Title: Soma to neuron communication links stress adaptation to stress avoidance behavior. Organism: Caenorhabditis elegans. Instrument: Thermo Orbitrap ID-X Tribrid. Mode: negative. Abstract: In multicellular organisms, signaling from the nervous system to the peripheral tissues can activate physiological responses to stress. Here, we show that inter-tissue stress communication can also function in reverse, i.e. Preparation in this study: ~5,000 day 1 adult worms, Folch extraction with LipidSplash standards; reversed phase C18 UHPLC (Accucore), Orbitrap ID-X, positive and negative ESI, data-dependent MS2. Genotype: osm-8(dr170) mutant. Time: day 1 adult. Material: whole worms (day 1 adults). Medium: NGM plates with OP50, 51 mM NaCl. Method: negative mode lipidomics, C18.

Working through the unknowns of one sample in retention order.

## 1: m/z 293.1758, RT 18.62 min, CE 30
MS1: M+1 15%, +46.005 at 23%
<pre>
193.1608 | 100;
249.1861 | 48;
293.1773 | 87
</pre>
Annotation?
C17H25O4-; most likely C17H26O4 as [M-H]-. No structure assigned. This scan alone may not settle the call. Confidence 0.78.
Assigned peaks: 193.1608 C13H21O-; 249.1861 C16H25O2- (loss of CO2); 293.1773 C17H25O4- precursor

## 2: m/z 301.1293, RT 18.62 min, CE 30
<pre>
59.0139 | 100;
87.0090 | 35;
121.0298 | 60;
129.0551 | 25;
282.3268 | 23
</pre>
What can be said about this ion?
Ion formula probably C14H21O7-. Confidence 0.68. The spectrum may be mixed.
Assigned peaks: 59.0139 C2H3O2-; 87.0090 C3H3O3-; 121.0298 C7H5O2-; 129.0551 C6H9O3-

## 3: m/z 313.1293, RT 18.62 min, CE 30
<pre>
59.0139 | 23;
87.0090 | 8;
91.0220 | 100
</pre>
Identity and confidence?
Ion formula probably C15H21O7-. This ion alone may not settle the call. Much of the strong signal is not assigned to this ion. The spectrum may be mixed.

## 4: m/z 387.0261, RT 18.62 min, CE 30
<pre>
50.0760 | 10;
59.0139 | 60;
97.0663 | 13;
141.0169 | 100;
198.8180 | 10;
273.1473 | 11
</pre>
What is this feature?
Likely salt cluster ion: C10H15O10Na4-. This scan alone may not settle the call. Confidence 0.81. The spectrum may be mixed.

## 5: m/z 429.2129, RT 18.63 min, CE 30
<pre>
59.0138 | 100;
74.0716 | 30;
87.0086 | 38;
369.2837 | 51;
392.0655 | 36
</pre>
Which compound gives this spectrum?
Ion formula probably C21H33O9-. This ion alone may not settle the call. Confidence 0.82. The spectrum may be mixed.
Assigned peaks: 59.0138 C2H3O2-; 87.0086 C3H3O3-

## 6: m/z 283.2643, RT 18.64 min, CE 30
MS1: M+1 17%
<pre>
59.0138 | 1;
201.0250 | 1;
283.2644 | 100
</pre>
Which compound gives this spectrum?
Ion formula C18H35O2-; adduct and structure open.

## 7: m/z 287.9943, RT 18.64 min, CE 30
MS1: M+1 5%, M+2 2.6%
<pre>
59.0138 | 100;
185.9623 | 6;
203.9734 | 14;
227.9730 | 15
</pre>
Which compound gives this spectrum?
Losses from the precursor: C2H4O2 to 227.9730. Formula candidates: C8H8N3O5P2-, score 0.62; C6H11NO8PS-, score 0.26. The first would be C8H9N3O5P2 as [M-H]-. Assuming C8H8N3O5P2-: fragment formulas: 227.9730 C6H4N3O3P2-, 203.9734 C4H4N3O3P2-, 59.0138 C2H3O2-.

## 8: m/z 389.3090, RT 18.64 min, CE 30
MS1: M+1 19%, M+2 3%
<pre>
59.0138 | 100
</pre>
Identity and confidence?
Ion formula probably C22H45O3S-. This scan alone may not settle the call. Confidence 0.71.
Assigned peaks: 59.0138 C2H3O2-

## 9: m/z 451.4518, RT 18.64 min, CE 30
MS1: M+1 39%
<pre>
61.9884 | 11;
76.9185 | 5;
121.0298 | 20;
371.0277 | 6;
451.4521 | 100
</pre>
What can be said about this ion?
Ion formula probably C30H59O2-.

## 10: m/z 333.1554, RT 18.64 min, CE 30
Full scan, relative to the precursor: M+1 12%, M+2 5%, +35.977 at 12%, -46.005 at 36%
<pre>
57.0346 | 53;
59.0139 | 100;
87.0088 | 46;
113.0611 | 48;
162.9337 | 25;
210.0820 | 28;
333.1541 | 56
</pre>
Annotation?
Ion formula C15H25O8-; adduct and structure open. This scan alone may not settle the call. Confidence 0.91.
Assigned peaks: 57.0346 C3H5O-; 59.0139 C2H3O2-; 87.0088 C3H3O3-; 113.0611 C6H9O2-; 333.1541 C15H25O8- precursor

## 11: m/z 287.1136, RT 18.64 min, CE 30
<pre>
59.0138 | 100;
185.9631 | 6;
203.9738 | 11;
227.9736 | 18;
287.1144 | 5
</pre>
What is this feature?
Ion formula probably C13H19O7-. Confidence 0.56. The spectrum may be mixed.
Assigned peaks: 59.0138 C2H3O2-; 287.1144 C13H19O7- precursor

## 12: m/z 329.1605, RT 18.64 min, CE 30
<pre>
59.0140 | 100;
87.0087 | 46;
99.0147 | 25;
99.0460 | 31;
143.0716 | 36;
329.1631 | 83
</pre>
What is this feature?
Formula candidates: C16H25O7-, score 0.76. Assuming C16H25O7-: assigned ions: 143.0716 C7H11O3-, 99.0460 C5H7O2-, 87.0087 C3H3O3-, 59.0140 C2H3O2-. The spectrum may be mixed.

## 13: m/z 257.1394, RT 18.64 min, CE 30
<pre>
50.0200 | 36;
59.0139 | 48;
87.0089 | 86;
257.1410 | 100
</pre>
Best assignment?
Ion formula probably C13H21O5-. Confidence 0.72. The spectrum may be mixed.
Assigned peaks: 59.0139 C2H3O2-; 87.0089 C3H3O3-; 257.1410 C13H21O5- precursor

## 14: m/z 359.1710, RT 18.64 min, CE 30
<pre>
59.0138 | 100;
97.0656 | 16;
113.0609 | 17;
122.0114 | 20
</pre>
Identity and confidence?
Ion formula probably C17H27O8-. Confidence 0.63. The spectrum may be mixed.
Assigned peaks: 59.0138 C2H3O2-; 97.0656 C6H9O-; 113.0609 C6H9O2-

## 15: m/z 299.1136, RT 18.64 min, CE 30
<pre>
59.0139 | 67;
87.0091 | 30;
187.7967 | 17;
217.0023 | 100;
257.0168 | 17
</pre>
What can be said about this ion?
Ion formula probably C14H19O7-. This scan alone may not settle the call. The spectrum may be mixed.

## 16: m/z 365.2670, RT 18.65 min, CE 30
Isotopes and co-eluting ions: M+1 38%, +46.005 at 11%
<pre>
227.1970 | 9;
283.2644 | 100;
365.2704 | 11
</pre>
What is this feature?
Ion formula probably C20H38NaO4-. This ion alone may not settle the call. Confidence 0.78.
Assigned peaks: 283.2644 C18H35O2- (loss of C2H3NaO2); 365.2704 C20H38NaO4- precursor

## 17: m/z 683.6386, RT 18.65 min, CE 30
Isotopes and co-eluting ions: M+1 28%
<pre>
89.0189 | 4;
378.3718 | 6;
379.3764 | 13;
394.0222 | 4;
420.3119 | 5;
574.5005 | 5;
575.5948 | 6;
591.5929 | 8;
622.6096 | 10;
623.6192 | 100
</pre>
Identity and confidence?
Ion formula C42H84NO5-; adduct and structure open. What was isolated is the M+1 isotope of that ion.

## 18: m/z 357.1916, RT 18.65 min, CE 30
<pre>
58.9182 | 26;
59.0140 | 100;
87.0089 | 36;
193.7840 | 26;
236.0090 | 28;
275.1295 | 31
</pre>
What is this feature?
Ion formula probably C18H29O7-. Confidence 0.82. The spectrum may be mixed.
Assigned peaks: 59.0140 C2H3O2-; 87.0089 C3H3O3-; 275.1295 C16H19O4- (loss of C2H10O3)

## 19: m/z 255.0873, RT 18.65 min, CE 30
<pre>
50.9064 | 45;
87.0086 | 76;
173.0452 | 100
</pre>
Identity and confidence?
Ion formula probably C12H15O6-. Confidence 0.75. The spectrum may be mixed.
Assigned peaks: 87.0086 C3H3O3-; 173.0452 C7H9O5- (loss of C5H6O)

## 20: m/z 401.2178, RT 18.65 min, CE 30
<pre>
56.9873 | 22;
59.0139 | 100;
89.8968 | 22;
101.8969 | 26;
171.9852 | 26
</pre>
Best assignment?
Ion formula probably C20H33O8-. Confidence 0.89. The spectrum may be mixed.
Assigned peaks: 59.0139 C2H3O2-

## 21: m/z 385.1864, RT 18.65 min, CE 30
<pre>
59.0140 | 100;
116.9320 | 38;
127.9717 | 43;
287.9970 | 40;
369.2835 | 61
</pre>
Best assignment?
Ion formula probably C19H29O8-. Much of the strong signal is not assigned to this ion. The spectrum may be mixed.

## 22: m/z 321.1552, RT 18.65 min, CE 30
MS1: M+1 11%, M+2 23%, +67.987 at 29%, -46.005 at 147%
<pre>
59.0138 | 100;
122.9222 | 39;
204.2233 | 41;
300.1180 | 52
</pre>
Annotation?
Ion formula C14H25O8-; adduct and structure open. Much of the strong signal is not assigned to this ion.

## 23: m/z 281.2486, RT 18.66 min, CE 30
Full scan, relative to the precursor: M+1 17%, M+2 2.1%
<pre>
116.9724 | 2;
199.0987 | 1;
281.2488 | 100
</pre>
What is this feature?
Ion formula C18H33O2-; adduct and structure open. May be an in-source fragment.

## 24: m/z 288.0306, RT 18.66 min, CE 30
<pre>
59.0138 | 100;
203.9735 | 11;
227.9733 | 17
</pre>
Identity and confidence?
Formula candidates: C7H15NO7PS-, score 0.21. The spectrum may be mixed.

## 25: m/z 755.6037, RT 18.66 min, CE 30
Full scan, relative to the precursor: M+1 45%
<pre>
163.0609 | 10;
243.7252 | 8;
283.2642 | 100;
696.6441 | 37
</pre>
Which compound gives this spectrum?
Ion formula probably C44H83O9-. This scan alone may not settle the call. Confidence 0.70.
Assigned peaks: 163.0609 C6H11O5-; 283.2642 C18H35O2-

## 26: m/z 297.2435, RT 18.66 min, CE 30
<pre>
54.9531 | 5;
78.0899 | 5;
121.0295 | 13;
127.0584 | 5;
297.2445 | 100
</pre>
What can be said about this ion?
Ion formula C18H33O3-; adduct and structure open. This scan alone may not settle the call. The spectrum may be mixed.

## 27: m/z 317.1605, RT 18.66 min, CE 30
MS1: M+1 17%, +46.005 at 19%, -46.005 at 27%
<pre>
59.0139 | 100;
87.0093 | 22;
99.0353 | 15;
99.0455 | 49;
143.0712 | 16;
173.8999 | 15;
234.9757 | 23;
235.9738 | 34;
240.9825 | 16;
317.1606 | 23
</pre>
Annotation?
Ion formula C15H25O7-; adduct and structure open. This scan alone may not settle the call. Confidence 0.93.
Assigned peaks: 59.0139 C2H3O2-; 87.0093 C3H3O3-; 99.0455 C5H7O2-; 143.0712 C7H11O3-; 317.1606 C15H25O7- precursor

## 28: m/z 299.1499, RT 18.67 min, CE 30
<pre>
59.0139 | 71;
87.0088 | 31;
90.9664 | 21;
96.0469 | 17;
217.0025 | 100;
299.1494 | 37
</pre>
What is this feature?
Ion formula C15H23O6-; adduct and structure open. This ion alone may not settle the call. The spectrum may be mixed.

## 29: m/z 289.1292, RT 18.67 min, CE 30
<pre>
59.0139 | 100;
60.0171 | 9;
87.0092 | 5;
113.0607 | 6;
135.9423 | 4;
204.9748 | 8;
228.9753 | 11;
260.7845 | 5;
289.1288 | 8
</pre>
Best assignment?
Ion formula probably C13H21O7-. This scan alone may not settle the call. Confidence 0.79. The spectrum may be mixed.
Assigned peaks: 59.0139 C2H3O2-; 87.0092 C3H3O3-; 113.0607 C6H9O2-; 289.1288 C13H21O7- precursor

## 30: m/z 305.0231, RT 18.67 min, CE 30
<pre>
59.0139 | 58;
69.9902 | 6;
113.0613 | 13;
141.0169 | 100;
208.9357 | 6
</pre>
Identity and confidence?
Likely salt cluster ion: C8H12O8Na3-. Confidence 0.97. The spectrum may be mixed.
